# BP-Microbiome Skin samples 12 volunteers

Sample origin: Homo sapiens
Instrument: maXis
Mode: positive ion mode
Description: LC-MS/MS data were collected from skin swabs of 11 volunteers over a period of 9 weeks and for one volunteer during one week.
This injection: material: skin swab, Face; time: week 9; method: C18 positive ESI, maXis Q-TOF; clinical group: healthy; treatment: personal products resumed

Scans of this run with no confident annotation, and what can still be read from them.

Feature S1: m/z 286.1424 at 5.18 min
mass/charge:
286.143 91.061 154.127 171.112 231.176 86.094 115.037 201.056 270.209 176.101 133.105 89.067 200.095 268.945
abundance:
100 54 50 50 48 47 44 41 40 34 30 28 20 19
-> Best ion formula, uncertain: C17H20NO3+. A better scan would help confirm this. Much of the strong signal is not assigned to this ion.

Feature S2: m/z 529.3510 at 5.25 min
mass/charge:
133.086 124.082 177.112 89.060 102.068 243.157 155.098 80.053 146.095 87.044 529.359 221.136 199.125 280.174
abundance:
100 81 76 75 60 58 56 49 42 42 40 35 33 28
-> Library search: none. No confident formula. Low-mass fragments fit 89.060 C4H9O2+, 87.044 C4H7O2+. Commonly read as 89.060 (polyethylene glycol unit), though other structures fit.

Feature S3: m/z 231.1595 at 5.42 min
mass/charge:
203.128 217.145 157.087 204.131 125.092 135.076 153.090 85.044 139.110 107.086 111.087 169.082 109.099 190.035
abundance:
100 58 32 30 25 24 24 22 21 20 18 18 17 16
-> Ion formula C12H23O4+; adduct and structure open. A better scan would help confirm this.

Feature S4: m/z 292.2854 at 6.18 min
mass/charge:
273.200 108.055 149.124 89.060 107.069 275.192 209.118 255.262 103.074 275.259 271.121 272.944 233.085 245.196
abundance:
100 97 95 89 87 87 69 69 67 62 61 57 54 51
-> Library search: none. No confident formula. Neutral losses: NH3 to 275.259. Low-mass fragments fit 107.069 C4H11O3+, 89.060 C4H9O2+. Commonly read as 89.060 (polyethylene glycol unit), though other structures fit.

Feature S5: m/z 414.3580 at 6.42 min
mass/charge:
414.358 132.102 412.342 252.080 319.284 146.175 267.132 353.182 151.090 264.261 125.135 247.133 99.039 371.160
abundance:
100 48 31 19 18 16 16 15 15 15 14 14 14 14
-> Best ion formula, uncertain: C24H48NO4+.

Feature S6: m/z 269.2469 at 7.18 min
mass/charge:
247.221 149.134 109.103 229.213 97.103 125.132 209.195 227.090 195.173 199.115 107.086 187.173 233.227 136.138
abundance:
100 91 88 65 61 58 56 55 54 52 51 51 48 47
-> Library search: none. No confident formula. Neutral losses: 2 H2O to 233.227. Low-mass fragments fit 125.132 C9H17+.

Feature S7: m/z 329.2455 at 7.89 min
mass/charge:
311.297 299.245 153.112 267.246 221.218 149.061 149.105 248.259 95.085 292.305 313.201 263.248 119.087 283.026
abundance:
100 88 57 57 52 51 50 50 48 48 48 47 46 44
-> Best ion formula, uncertain: C17H33N2O4+. The call may need more than this one scan. Much of the strong signal is not assigned to this ion.
